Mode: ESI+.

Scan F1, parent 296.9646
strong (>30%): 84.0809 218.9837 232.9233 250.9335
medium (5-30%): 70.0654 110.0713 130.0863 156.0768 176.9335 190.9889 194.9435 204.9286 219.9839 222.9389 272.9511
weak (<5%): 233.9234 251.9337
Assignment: Likely inorganic or metal-containing ion. Estimated probability 0.80. Observed at 0.2 min.

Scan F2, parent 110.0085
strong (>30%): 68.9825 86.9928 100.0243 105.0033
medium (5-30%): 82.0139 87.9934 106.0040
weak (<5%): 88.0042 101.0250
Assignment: Probably not a sample metabolite as such: magnesium adduct ion, MgC3H4NO2+. Estimated probability 0.96. Observed at 0.2 min.

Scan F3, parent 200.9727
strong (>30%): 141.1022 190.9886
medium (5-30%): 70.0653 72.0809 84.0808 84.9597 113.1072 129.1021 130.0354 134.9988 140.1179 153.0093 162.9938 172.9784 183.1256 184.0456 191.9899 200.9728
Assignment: Likely inorganic or metal-containing ion. This scan alone may not settle the call. Estimated probability 0.61. Observed at 0.2 min.

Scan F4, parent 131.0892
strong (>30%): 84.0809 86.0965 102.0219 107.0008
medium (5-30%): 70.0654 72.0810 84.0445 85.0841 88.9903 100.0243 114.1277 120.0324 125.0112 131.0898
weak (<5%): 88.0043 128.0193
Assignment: Unassigned. Observed at 0.2 min.

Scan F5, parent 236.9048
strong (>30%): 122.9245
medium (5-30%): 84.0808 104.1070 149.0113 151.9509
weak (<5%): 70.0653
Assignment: Unassigned. Observed at 0.2 min.

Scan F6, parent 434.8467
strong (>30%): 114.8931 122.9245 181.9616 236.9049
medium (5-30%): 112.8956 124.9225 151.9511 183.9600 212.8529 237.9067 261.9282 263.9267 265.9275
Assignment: Likely inorganic or metal-containing ion. Estimated probability 0.80. Observed at 0.2 min.

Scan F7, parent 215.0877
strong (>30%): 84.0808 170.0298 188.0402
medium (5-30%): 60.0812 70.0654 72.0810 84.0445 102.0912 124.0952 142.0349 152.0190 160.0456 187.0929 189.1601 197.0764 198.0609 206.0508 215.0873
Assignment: Losses from the precursor: NH3 to 198.0609, C2H7N to 170.0298. Observed at 0.2 min.

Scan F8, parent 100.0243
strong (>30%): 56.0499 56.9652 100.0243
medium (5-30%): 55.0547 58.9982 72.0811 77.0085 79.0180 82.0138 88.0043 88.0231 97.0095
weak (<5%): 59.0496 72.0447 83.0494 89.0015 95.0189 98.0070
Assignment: Losses from the precursor: H2O to 82.0138. Observed at 0.3 min.

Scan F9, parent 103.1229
strong (>30%): 60.0811 [C3H10N+ (C2H5N lost)] 86.0964 [C5H12N+ (NH3 lost)]
medium (5-30%): 58.0655 [C3H8N+ (C2H7N lost)] 69.0701
Assignment: [M+H]+ of C5H14N2; best candidate, uncertain: Cadaverine, NCCCCCN. Class: Organonitrogen compounds. Estimated probability 0.68. Observed at 0.3 min.
Possible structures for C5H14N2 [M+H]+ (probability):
  0.68 Cadaverine, NCCCCCN
  0.32 something else

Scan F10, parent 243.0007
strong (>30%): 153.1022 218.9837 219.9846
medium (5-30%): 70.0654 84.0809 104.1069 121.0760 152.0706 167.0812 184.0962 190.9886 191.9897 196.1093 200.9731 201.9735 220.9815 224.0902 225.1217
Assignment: Not annotated. Observed at 0.3 min.

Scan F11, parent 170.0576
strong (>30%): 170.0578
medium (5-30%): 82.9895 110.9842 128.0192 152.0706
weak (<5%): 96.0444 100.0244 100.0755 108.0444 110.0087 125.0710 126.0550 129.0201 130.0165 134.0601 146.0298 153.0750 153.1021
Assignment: Tentative composition C6H13KNO2+. This ion alone may not settle the call. Observed at 0.3 min.

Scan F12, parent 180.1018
strong (>30%): 80.0496 [C5H6N+] 180.1018 [precursor]
medium (5-30%): 55.0547 [C4H7+] 101.0597 [C5H9O2+ (C5H5N lost)] 163.0614
weak (<5%): 59.0496 [C3H7O+] 70.0654 [C4H8N+] 72.0810 [C4H10N+] 83.0492 [C5H7O+ (C5H7NO lost)] 84.0444 [C4H6NO+ (C6H8O lost)] 84.0809 [C5H10N+ (C5H4O2 lost)] 86.0601 [C4H8NO+ (C6H6O lost)] 86.0964 120.0807 [C8H10N+ (C2H4O2 lost)] 136.0758 [C8H10NO+ (C2H4O lost)] 162.0901
Assignment: Likely carboxybutylpyridinium, O=C(O)CCCC[n+]1ccccc1 (C10H14NO2, [M]+). Estimated probability 0.70. Observed at 0.3 min.
Possible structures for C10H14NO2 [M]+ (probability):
  0.70 carboxybutylpyridinium, O=C(O)CCCC[n+]1ccccc1
  0.30 something else

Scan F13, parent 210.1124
strong (>30%): 101.0597 [C5H9O2+] 110.0600 [C6H8NO+] 210.1125 [precursor]
medium (5-30%): 55.0547 [C4H7+] 83.0492 [C5H7O+] 109.0760 142.0349 160.0455 164.1070 [C10H14NO+ (CH2O2 lost)]
weak (<5%): 59.0496 [C3H7O+] 70.0654 [C4H8N+] 80.0496 [C5H6N+] 84.0809 [C5H10N+] 86.0964 [C5H12N+] 102.0629 183.0617 206.0511
Assignment: Likely formula C11H15NO3 ([M+H]+, ion C11H16NO3+). Estimated probability 0.78. Observed at 0.3 min.

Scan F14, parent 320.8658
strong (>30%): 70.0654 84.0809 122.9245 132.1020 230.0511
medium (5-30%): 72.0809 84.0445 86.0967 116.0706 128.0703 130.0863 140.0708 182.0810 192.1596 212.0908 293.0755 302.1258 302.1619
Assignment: Low-mass fragments fit 116.0706 C5H10NO2+, 86.0967 C5H12N+, 84.0809 C5H10N+, 84.0445 C4H6NO+, 72.0809 C4H10N+, 70.0654 C4H8N+. Possible markers: 86.0967 (leucine or isoleucine immonium), 84.0809 (lysine or pipecolate immonium), 70.0654 (proline immonium). Observed at 0.3 min.

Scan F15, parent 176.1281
strong (>30%): 70.0653 [C4H8N+] 113.0708 116.0705 [C5H10NO2+ (C3H8O lost)] 140.1068 [C8H14NO+ (2 H2O lost)] 159.0763 176.1279 [precursor]
medium (5-30%): 76.0758 [C3H10NO+] 84.0808 [C5H10N+ (C3H8O3 lost)] 87.0440 [C4H7O2+ (C4H11NO lost)] 94.0650 [C6H8N+ (C2H10O3 lost)] 98.0599 [C5H8NO+ (C3H10O2 lost)] 101.0596 [C5H9O2+ (C3H9NO lost)] 112.0756 [C6H10NO+ (C2H8O2 lost)] 112.1120 [C7H14N+ (CH2O2 + H2O lost)] 114.0548 [C5H8NO2+ (C3H10O lost)] 115.0865 130.0861 [C6H12NO2+ (C2H6O lost)] 158.1175 [C8H16NO2+ (H2O lost)]
Assignment: Likely formula C8H17NO3 ([M+H]+, ion C8H18NO3+). Estimated probability 0.99. Observed at 0.3 min.
Possible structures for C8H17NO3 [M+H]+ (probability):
  0.24 5-(2-hydroxypropylamino)pentanoic acid, CC(O)CNCCCCC(=O)O
  0.04 5-(3-hydroxypropylamino)pentanoic acid, O=C(O)CCCCNCCCO
  0.72 something else

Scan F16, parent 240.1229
strong (>30%): 240.1228 [precursor]
medium (5-30%): 84.0809 [C5H10N+] 132.1019 [C6H14NO2+]
weak (<5%): 70.0654 [C4H8N+] 71.0494 [C4H7O+] 84.9597 101.0597 [C5H9O2+] 107.0728 114.0661 120.0808 [C8H10N+] 124.0393 [C6H6NO2+] 149.1073 150.0914 [C9H12NO+ (C3H6O3 lost)] 194.0803 [C10H12NO3+ (C2H6O lost)] 198.9856 216.9510 222.1115 [C12H16NO3+ (H2O lost)] 234.9609
Assignment: Tentative composition C12H18NO4+. Estimated probability 0.59. Observed at 0.3 min.

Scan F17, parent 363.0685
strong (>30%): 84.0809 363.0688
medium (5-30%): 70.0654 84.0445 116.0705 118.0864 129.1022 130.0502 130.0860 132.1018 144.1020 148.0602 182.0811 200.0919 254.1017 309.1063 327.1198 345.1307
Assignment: Low-mass fragments fit 144.1020 C7H14NO2+, 130.0502 C5H8NO3+, 118.0864 C5H12NO2+, 116.0705 C5H10NO2+, 84.0809 C5H10N+, 84.0445 C4H6NO+, 70.0654 C4H8N+. Possible markers: 84.0809 (lysine or pipecolate immonium), 84.0445 (glutamate or glutamine fragment), 70.0654 (proline immonium). Observed at 0.3 min.

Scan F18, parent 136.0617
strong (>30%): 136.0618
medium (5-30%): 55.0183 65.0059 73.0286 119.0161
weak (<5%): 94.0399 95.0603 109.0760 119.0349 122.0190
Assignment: Tentative composition C5H6N5+. Observed at 0.3 min.

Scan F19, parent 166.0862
strong (>30%): 166.0859 [precursor]
medium (5-30%): 84.9597
weak (<5%): 72.0810 74.0239 [C2H4NO2+ (C7H8 lost)] 80.0496 [C5H6N+ (C4H6O2 lost)] 84.0809 [C5H10N+ (C4H2O2 lost)] 86.0965 87.0441 [C4H7O2+ (C5H5N lost)] 95.0490 [C6H7O+ (C3H5NO lost)] 96.0443 [C5H6NO+ (C4H6O lost)] 102.9702 120.0807 [C8H10N+ (CH2O2 lost)] 121.0887 [C8H11N+•] 123.0440 [C7H7O2+ (C2H5N lost)] 123.0677 [C7H9NO+•] 130.0862 137.1075 148.0756 [C9H10NO+ (H2O lost)]
Assignment: Likely formula C9H11NO2 ([M+H]+, ion C9H12NO2+). Estimated probability 0.85. Observed at 0.3 min.
Possible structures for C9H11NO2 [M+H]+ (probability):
  0.40 4-Hydroxy-1-(3-pyridinyl)-1-butanone, O=C(CCCO)c1cccnc1
  0.06 2-methyl-2-pyridin-3-ylpropanoic acid, CC(C)(C(=O)O)c1cccnc1
  0.54 something else

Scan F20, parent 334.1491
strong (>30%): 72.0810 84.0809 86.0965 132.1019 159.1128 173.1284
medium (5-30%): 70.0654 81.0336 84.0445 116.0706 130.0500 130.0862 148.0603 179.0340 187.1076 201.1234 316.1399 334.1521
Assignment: Losses from the precursor: H2O to 316.1399. Low-mass fragments fit 130.0500 C5H8NO3+, 116.0706 C5H10NO2+, 86.0965 C5H12N+, 84.0809 C5H10N+, 84.0445 C4H6NO+, 81.0336 C5H5O+, 72.0810 C4H10N+, 70.0654 C4H8N+. Possible markers: 86.0965 (leucine or isoleucine immonium), 84.0809 (lysine or pipecolate immonium), 84.0445 (glutamate or glutamine fragment). Observed at 0.4 min.

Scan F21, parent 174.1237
strong (>30%): 174.1238 [precursor]
medium (5-30%): 57.0452 [C2H5N2+] 71.0606 [C3H7N2+] 72.0810 [C4H10N+] 86.0965 [C5H12N+ (C2H4N2O2 lost)] 87.0441 [C4H7O2+ (C3H9N3 lost)] 104.0706 [C4H10NO2+ (C3H6N2 lost)] 118.0862 [C5H12NO2+ (C2H4N2 lost)] 128.0706 [C6H10NO2+ (CH6N2 lost)] 129.1022 [C6H13N2O+ (CH3NO lost)] 143.0815 [C6H11N2O2+ (CH5N lost)] 156.0655
weak (<5%): 84.0445 [C4H6NO+ (C3H10N2O lost)] 86.0601 [C4H8NO+ (C3H8N2O lost)] 88.0869 [C3H10N3+ (C4H6O2 lost)] 100.1120 [C6H14N+ (CH2N2O2 lost)] 125.0710 [C6H9N2O+ (CH7NO lost)] 132.1019 [C6H14NO2+ (CH2N2 lost)]
Assignment: Likely formula C7H15N3O2 ([M+H]+, ion C7H16N3O2+). Class: Carboxylic acids and derivatives. Estimated probability 0.80. Observed at 0.4 min.
Possible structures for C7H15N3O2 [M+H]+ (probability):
  0.05 CN=C(N)NC(C(=O)O)C(C)C (in silico)
  0.04 CN=C(NC)NCCCC(=O)O (in silico)
  0.04 NIO, CC(=N)NCCCC(N)C(=O)O
  0.87 something else

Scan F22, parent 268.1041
strong (>30%): 136.0618 [C5H6N5+ protonated adenine] 137.0458 [C5H5N4O+]
medium (5-30%): 150.0549 [C8H8NO2+] 152.0567 [C5H6N5O+] 197.0556 [C8H9N2O4+ (C2H5N3 lost)] 211.1076
Assignment: Likely Adenosine, Nc1ncnc2c1ncn2C1OC(CO)C(O)C1O (C10H13N5O4, [M+H]+). Estimated probability 0.78. Observed at 0.4 min.
Possible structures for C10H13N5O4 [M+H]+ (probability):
  0.78 Adenosine, Nc1ncnc2c1ncn2C1OC(CO)C(O)C1O
  0.22 something else

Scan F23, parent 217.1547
strong (>30%): 84.0809 [C5H10N+] 101.0597 [C5H9O2+] 129.1022 [C6H13N2O+ (C4H8O2 lost)] 130.0862 [C6H12NO2+ (C4H9NO lost)] 217.1538 [precursor]
medium (5-30%): 55.0547 [C4H7+] 70.0654 [C4H8N+] 71.0494 [C4H7O+] 86.0965 [C5H12N+] 100.0757 [C5H10NO+] 112.0756 [C6H10NO+] 116.0706 [C5H10NO2+] 118.0862 [C5H12NO2+ (C5H9NO lost)] 138.0913 [C8H12NO+ (C2H9NO2 lost)] 147.1127 [C6H15N2O2+ (C4H6O lost)] 154.1226 [C9H16NO+ (CH5NO2 lost)] 182.1176 [C10H16NO2+ (H2O + NH3 lost)] 200.1283 [C10H18NO3+ (NH3 lost)]
Assignment: [M+H]+ of C10H20N2O3; a weak lead is Lys-C4:0, CCCC(=O)NC(CCCCN)C(=O)O or something close to it. Class: Carboxylic acids and derivatives. Estimated probability 0.56. Observed at 0.4 min.

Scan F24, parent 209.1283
strong (>30%): 101.0597 [C5H9O2+] 109.0760 [C6H9N2+] 209.1280 [precursor]
medium (5-30%): 55.0547 [C4H7+] 83.0492 [C5H7O+] 87.0441 [C4H7O2+] 110.0600 [C6H8NO+ (C5H9NO lost)] 114.0913 [C6H12NO+ (C5H5NO lost)] 123.0916 [C7H11N2+ (C4H6O2 lost)] 124.0393 [C6H6NO2+ (C5H11N lost)] 150.0549 [C8H8NO2+ (C3H9N lost)] 162.0913 [C10H12NO+ (CH5NO lost)] 164.1070 [C10H14NO+ (CH3NO lost)] 192.0651
weak (<5%): 59.0496 [C3H7O+] 70.0654 [C4H8N+] 84.0808 [C5H10N+] 190.0860
Assignment: Tentative composition C11H17N2O2+. Estimated probability 0.84. Observed at 0.4 min.

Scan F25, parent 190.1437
strong (>30%): 86.0965 [C5H12N+] 130.0498 144.1382 [C8H18NO+ (CH2O2 lost)] 190.1436 [precursor]
medium (5-30%): 55.0547 [C4H7+] 60.0448 [C2H6NO+] 72.0810 [C4H10N+] 81.0700 [C6H9+] 84.0444 [C4H6NO+] 84.0808 [C5H10N+] 85.0648 [C5H9O+] 101.0596 [C5H9O2+ (C4H11NO lost)] 102.0549 [C4H8NO2+ (C5H12O lost)] 126.1277 [C8H16N+ (CH2O2 + H2O lost)] 148.0604 154.1226 [C9H16NO+ (2 H2O lost)] 172.1331 [C9H18NO2+ (H2O lost)] 172.1694
Assignment: Tentative composition C9H20NO3+. This ion alone may not settle the call. Estimated probability 0.86. Observed at 0.4 min.

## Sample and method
Species: Homo sapiens
MS platform: Q Exactive
Method: C18 RP UHPLC positive, Q Exactive
Material: stool
Treatment: stored dry (no buffer)
Study: Neurogerm Core buffer-stored samples.
